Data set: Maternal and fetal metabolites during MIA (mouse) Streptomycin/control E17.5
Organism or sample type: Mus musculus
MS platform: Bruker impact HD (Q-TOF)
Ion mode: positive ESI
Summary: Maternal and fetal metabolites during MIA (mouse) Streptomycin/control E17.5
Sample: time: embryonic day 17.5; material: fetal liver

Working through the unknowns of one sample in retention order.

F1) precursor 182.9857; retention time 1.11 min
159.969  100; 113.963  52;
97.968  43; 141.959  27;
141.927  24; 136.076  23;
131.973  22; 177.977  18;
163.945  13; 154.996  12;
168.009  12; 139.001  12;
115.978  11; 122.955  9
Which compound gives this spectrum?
Likely inorganic or metal-containing ion.

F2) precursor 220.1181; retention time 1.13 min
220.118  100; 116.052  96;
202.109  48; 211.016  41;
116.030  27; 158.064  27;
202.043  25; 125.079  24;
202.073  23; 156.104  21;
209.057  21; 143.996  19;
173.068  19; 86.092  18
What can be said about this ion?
Ion formula probably C9H18NO5+.

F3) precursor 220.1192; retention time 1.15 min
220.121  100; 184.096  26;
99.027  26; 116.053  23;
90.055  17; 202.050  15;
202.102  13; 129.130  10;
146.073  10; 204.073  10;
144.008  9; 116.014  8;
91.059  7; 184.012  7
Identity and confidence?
Fragments with one fitting formula: 90.055 C3H8NO2+. No confident formula. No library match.

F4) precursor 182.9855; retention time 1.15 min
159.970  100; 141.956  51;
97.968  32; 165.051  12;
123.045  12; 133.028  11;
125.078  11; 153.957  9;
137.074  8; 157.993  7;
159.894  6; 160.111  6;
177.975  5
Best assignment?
Likely inorganic or metal-containing ion.

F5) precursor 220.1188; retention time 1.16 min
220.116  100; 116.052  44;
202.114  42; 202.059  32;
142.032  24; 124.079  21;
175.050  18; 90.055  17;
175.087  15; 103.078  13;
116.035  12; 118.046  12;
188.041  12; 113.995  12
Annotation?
Fragments with one fitting formula: 90.055 C3H8NO2+. No confident formula. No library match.

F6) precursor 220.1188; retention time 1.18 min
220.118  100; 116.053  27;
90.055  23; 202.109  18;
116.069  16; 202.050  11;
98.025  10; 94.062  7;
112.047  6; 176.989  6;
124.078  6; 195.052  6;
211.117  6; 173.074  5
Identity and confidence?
Ion formula probably C9H18NO5+.

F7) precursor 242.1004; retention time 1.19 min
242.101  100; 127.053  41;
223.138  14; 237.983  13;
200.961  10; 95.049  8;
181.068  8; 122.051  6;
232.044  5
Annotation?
Ion formula probably C9H17NNaO5+. This ion alone may not settle the call.

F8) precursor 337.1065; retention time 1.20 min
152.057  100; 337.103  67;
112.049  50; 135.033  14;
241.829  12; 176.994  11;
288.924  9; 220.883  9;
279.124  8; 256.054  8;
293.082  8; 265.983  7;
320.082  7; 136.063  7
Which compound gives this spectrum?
Fragments with one fitting formula: 112.049 C4H6N3O+. Candidate ion formulas, none certain: C15H18ClN4O3+ 0.17. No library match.

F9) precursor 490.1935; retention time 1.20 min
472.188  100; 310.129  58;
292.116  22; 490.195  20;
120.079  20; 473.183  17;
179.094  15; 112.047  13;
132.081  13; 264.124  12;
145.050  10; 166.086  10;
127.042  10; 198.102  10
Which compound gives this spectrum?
Ion C21H32NO12+, likely [M+H]+ of C21H31NO12; structure open. This scan alone may not settle the call.
Structure candidates for C21H31NO12 [M+H]+, most likely first: O=C(O)C(Cc1ccccc1)NCC1(O)OCC(O)C(OC2OC(CO)C(O)C(O)C2O)C1O, p=0.30 | O=C(O)C(Cc1ccccc1)NCC1(O)OC(CO)C(OC2OC(CO)C(O)C(O)C2O)C1O (in silico), p=0.05 | something else, p=0.65
Peaks: 132.081 C9H10N+ | 145.050 C6H9O4+ | 166.086 C9H12NO2+ | 264.124 C14H18NO4+ | 292.116 C15H18NO5+ | 310.129 C15H20NO6+ | 490.195 C21H32NO12+ precursor

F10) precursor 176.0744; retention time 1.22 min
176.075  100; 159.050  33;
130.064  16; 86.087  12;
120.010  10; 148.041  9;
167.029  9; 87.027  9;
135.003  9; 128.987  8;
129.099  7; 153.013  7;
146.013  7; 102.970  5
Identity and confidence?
Ion formula probably C7H14NO2S+. This scan alone may not settle the call.

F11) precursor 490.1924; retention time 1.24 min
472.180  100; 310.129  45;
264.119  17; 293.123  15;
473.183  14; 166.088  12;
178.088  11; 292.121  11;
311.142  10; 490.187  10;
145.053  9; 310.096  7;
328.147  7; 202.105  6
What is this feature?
Ion C21H32NO12+, likely [M+H]+ of C21H31NO12; structure open. This scan alone may not settle the call.
Structure candidates for C21H31NO12 [M+H]+, most likely first: O=C(O)C(Cc1ccccc1)NCC1(O)OCC(O)C(OC2OC(CO)C(O)C(O)C2O)C1O, p=0.30 | O=C(O)C(Cc1ccccc1)NCC1(O)OC(CO)C(OC2OC(CO)C(O)C(O)C2O)C1O (in silico), p=0.05 | something else, p=0.65
Peaks: 293.123 C12H21O8+ | 310.129 C15H20NO6+ | 472.180 C21H30NO11+ (H2O lost) | 490.187 C21H32NO12+ precursor

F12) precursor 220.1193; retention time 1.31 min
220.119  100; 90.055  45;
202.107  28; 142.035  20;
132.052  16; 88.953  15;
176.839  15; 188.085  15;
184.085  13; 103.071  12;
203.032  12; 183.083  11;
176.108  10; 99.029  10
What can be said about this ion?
Ion C9H18NO5+, likely [M+H]+ of C9H17NO5; structure open.

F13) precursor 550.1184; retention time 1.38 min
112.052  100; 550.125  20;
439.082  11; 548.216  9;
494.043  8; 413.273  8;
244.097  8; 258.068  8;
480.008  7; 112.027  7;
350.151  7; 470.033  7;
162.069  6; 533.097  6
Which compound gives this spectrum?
Ion formula probably C18H25N5O13P+.
Structure candidates for C18H24N5O13P [M+H]+, most likely first: Nc1ccn(C2OC(CO)C(OP(=O)(O)OCC3OC(n4ccc(=O)[nH]c4=O)C(O)C3O)C2O)c(=O)n1, p=0.15 | Nc1ccn(C2OC(CO)C(C(OP(=O)(O)O)C3OC(n4ccc(=O)[nH]c4=O)C(O)C3O)C2O)c(=O)n1, p=0.12 | Nc1ccn(C2OC(CO)C(OP(=O)(O)C(O)C3OC(n4ccc(=O)[nH]c4=O)C(O)C3O)C2O)c(=O)n1, p=0.12 | Nc1ccn(C2OC(CC3(CO)OC(n4ccc(=O)[nH]c4=O)C(O)C3OP(=O)(O)O)C(O)C2O)c(=O)n1, p=0.07 | Nc1ccn(C2OC(COP(=O)(O)OC3C(CO)OC(n4ccc(=O)[nH]c4=O)C3O)C(O)C2O)c(=O)n1, p=0.06 | something else, p=0.48
Peaks: 470.033 C15H13N5O11P+ (C3H12O2 lost)

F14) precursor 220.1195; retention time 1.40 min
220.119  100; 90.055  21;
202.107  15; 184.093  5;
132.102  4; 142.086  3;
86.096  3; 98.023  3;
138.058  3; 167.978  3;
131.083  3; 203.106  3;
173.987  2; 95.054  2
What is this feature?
Likely pantothenic acid, CC(C)(CO)C(O)C(=O)NCCC(=O)O (C9H17NO5, [M+H]+).
Structure candidates for C9H17NO5 [M+H]+, most likely first: pantothenic acid, CC(C)(CO)C(O)C(=O)NCCC(=O)O, p=0.88 | something else, p=0.12
Peaks: 86.096 C5H12N+ | 90.055 C3H8NO2+ | 98.023 C4H4NO2+ | 132.102 C6H14NO2+ (C3H4O3 lost) | 142.086 C7H12NO2+ (C2H6O3 lost) | 202.107 C9H16NO4+ (H2O lost) | 220.119 C9H18NO5+ precursor

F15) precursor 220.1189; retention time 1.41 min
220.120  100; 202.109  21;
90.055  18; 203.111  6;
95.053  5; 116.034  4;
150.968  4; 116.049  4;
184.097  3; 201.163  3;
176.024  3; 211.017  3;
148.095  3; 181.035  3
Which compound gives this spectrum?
Losses from the precursor: H2O to 202.109, 2 H2O to 184.097. Candidate ion formulas, none certain: C9H18NO5+ 0.84. Top candidate: [M+H]+ of C9H17NO5. If C9H18NO5+: peaks explained: 202.109 C9H16NO4+, 184.097 C9H14NO3+, 148.095 C6H14NO3+, 116.049 C8H6N+, 116.034 C4H6NO3+, 90.055 C3H8NO2+. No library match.

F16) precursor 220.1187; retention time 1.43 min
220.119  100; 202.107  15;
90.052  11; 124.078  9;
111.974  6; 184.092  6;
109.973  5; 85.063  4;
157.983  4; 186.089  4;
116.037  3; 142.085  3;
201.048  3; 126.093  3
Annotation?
[M+H]+ of C9H17NO5; a weak lead is pantothenic acid, CC(C)(CO)C(O)C(=O)NCCC(=O)O or something close to it.

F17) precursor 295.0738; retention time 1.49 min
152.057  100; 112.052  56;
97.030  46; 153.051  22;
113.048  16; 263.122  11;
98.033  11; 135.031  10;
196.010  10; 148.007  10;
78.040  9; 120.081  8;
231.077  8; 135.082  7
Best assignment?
Fragments with one fitting formula: 120.081 C8H10N+, 97.030 C5H5O2+. No confident formula. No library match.

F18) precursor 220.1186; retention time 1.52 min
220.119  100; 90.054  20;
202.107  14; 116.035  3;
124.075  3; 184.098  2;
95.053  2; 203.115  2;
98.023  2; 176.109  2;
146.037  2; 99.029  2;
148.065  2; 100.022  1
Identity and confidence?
Likely pantothenic acid, CC(C)(CO)C(O)C(=O)NCCC(=O)O (C9H17NO5, [M+H]+).
Structure candidates for C9H17NO5 [M+H]+, most likely first: pantothenic acid, CC(C)(CO)C(O)C(=O)NCCC(=O)O, p=0.89 | something else, p=0.11
Peaks: 90.054 C3H8NO2+ | 98.023 C4H4NO2+ | 116.035 C4H6NO3+ (*C(=O)NCCC(=O)O) | 124.075 C7H10NO+ (C2H8O4 lost) | 184.098 C9H14NO3+ (2 H2O lost) | 202.107 C9H16NO4+ (H2O lost) | 220.119 C9H18NO5+ precursor

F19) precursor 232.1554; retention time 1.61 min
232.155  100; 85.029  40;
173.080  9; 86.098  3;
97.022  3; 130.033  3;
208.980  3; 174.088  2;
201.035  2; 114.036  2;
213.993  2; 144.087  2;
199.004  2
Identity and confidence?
Ion formula C11H22NO4+; adduct and structure open. This scan alone may not settle the call.
Peaks: 85.029 C4H5O2+ | 173.080 C8H13O4+ (C3H9N lost) | 232.155 C11H22NO4+ precursor

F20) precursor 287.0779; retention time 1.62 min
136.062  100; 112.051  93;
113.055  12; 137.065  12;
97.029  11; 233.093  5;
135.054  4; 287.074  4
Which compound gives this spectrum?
Candidate ion formulas, none certain: C13H11N4O4+ 0.29. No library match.

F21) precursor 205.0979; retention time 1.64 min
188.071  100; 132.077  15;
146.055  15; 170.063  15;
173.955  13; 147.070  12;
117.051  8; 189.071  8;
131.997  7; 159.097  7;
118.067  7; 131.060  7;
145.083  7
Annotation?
Likely Tryptophan, NC(Cc1c[nH]c2ccccc12)C(=O)O (C11H12N2O2, [M+H]+). Likely class: Indoles and derivatives. This scan alone may not settle the call.
Structure candidates for C11H12N2O2 [M+H]+, most likely first: Tryptophan, NC(Cc1c[nH]c2ccccc12)C(=O)O, p=0.79 | something else, p=0.21
Peaks: 131.060 C8H7N2+ (C3H6O2 lost) | 188.071 C11H10NO2+ (NH3 lost)

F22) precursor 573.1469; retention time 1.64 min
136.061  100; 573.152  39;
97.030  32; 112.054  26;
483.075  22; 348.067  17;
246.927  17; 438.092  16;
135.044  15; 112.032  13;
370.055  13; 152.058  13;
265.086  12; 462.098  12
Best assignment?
[M+H]+ of C19H25N8O11P; a weak lead is Nc1ccn(C2OC(COP(=O)(O)OC3C(O)C(CO)OC3n3cnc4c(N)ncnc43)C(O)C2O)c(=O)n1 or something close to it.
Structure candidates for C19H25N8O11P [M+H]+, most likely first: CpA, Nc1ccn(C2OC(CO)C(OP(=O)(O)OCC3OC(n4cnc5c(N)ncnc54)C(O)C3O)C2O)c(=O)n1, p=0.22 | Nc1ccn(C2OC(COP(=O)(O)OC3C(CO)OC(n4cnc5c(N)ncnc54)C3O)C(O)C2O)c(=O)n1, p=0.19 | Nc1ccn(C2OC(COP(=O)(O)OC3C(O)C(CO)OC3n3cnc4c(N)ncnc43)C(O)C2O)c(=O)n1, p=0.14 | Nc1ccn(C2OC(CO)C(O)C2OP(=O)(O)OCC2OC(n3cnc4c(N)ncnc43)C(O)C2O)c(=O)n1, p=0.10 | something else, p=0.35
Peaks: 97.030 C5H5O2+ | 483.075 C15H16N8O9P+ (C4H10O2 lost)

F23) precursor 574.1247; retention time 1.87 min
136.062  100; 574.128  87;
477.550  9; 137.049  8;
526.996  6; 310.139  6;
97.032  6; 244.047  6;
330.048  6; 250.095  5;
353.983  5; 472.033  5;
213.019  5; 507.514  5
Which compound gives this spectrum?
Ion C19H25N7O12P+, likely [M+H]+ of C19H24N7O12P; structure open. This scan alone may not settle the call.
Structure candidates for C19H24N7O12P [M+H]+, most likely first: Nc1ncnc2c1ncn2C1OC(CO)C(OP(=O)(O)OCC2OC(n3ccc(=O)[nH]c3=O)C(O)C2O)C1O, p=0.13 | Uridylyladenosine, Nc1ncnc2c1ncn2C1OC(COP(=O)(O)OC2C(CO)OC(n3ccc(=O)[nH]c3=O)C2O)C(O)C1O, p=0.06 | Nc1ncnc2c1ncn2C1OC(COP(=O)(O)OCC2OC(n3ccc(=O)[nH]c3=O)C(O)C2O)C(O)C1O, p=0.03 | something else, p=0.78

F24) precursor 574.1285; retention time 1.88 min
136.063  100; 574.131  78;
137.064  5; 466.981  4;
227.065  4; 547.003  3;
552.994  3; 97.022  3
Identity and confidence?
Ion formula probably C19H25N7O12P+.
Structure candidates for C19H24N7O12P [M+H]+, most likely first: Nc1ncnc2c1ncn2C1OC(CO)C(OP(=O)(O)OCC2OC(n3ccc(=O)[nH]c3=O)C(O)C2O)C1O, p=0.39 | Uridylyladenosine, Nc1ncnc2c1ncn2C1OC(COP(=O)(O)OC2C(CO)OC(n3ccc(=O)[nH]c3=O)C2O)C(O)C1O, p=0.05 | something else, p=0.56

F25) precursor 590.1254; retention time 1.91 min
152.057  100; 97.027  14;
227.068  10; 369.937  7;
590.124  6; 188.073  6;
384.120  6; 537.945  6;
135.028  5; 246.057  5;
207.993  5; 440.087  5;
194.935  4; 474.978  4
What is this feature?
[M+H]+ of C19H24N7O13P; a weak lead is Nc1nc2c(ncn2C2OC(COP(=O)(O)OCC3OC(n4ccc(=O)[nH]c4=O)C(O)C3O)C(O)C2O)c(=O)[nH]1 or something close to it.
Structure candidates for C19H24N7O13P [M+H]+, most likely first: Nc1nc2c(ncn2C2OC(CO)C(OP(=O)(O)OCC3OC(n4ccc(=O)[nH]c4=O)C(O)C3O)C2O)c(=O)[nH]1, p=0.10 | N=c1nc(O)c2ncn(C3OC(COP(=O)(O)OC4C(O)C(CO)OC4n4ccc(O)nc4=O)C(O)C3O)c2[nH]1, p=0.06 | Nc1nc2c(ncn2C2OC(COP(=O)(O)OC3C(CO)OC(n4ccc(=O)[nH]c4=O)C3O)C(O)C2O)c(=O)[nH]1, p=0.05 | Nc1nc2c(ncn2C2OC(COP(=O)(O)OCC3OC(n4ccc(=O)[nH]c4=O)C(O)C3O)C(O)C2O)c(=O)[nH]1, p=0.04 | something else, p=0.75
Peaks: 97.027 C5H5O2+ | 135.028 C4H7O5+ | 590.124 C19H25N7O13P+ precursor

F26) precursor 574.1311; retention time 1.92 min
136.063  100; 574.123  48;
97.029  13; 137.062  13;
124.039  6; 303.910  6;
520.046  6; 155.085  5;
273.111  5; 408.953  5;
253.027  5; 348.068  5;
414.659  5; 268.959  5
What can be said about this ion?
Ion formula probably C19H25N7O12P+.
Structure candidates for C19H24N7O12P [M+H]+, most likely first: Nc1ncnc2c1ncn2C1OC(CO)C(OP(=O)(O)OCC2OC(n3ccc(=O)[nH]c3=O)C(O)C2O)C1O, p=0.32 | Uridylyladenosine, Nc1ncnc2c1ncn2C1OC(COP(=O)(O)OC2C(CO)OC(n3ccc(=O)[nH]c3=O)C2O)C(O)C1O, p=0.13 | Nc1ncnc2c1ncn2C1OC(CO)C(O)C1OP(=O)(O)OCC1OC(n2ccc(=O)[nH]c2=O)C(O)C1O, p=0.05 | Nc1ncnc2c1ncn2C1OC(COP(=O)(O)OC2C(O)C(CO)OC2n2ccc(O)nc2=O)C(O)C1O, p=0.04 | Nc1ncnc2c1ncn2C1OC(COP(=O)(O)OCC2OC(n3ccc(=O)[nH]c3=O)C(O)C2O)C(O)C1O, p=0.03 | something else, p=0.43
Peaks: 97.029 C5H5O2+ | 124.039 C6H6NO2+ | 155.085 C12H11+ | 574.123 C19H25N7O12P+ precursor

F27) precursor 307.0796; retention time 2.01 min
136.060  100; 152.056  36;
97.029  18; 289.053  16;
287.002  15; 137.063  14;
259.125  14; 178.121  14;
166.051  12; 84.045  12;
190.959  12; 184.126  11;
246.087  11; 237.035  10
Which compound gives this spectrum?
Fragments with one fitting formula: 97.029 C5H5O2+, 84.045 C4H6NO+. No confident formula. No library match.

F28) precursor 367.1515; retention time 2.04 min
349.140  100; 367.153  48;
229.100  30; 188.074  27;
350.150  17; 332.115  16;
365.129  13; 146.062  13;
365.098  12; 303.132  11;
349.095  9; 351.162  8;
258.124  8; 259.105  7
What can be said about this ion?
Ion formula probably C20H24NaO5+.
Peaks: 349.140 C20H22NaO4+ (H2O lost) | 367.153 C20H24NaO5+ precursor

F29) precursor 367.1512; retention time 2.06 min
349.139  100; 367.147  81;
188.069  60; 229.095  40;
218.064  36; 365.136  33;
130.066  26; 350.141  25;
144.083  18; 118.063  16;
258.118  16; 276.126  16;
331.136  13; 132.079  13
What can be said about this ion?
Ion formula probably C17H23N2O7+. The call may need more than this one scan.
Peaks: 130.066 C9H8N+ | 188.069 C11H10NO2+ | 218.064 C8H12NO6+ | 229.095 C13H13N2O2+ | 349.139 C17H21N2O6+ (H2O lost) | 367.147 C17H23N2O7+ precursor
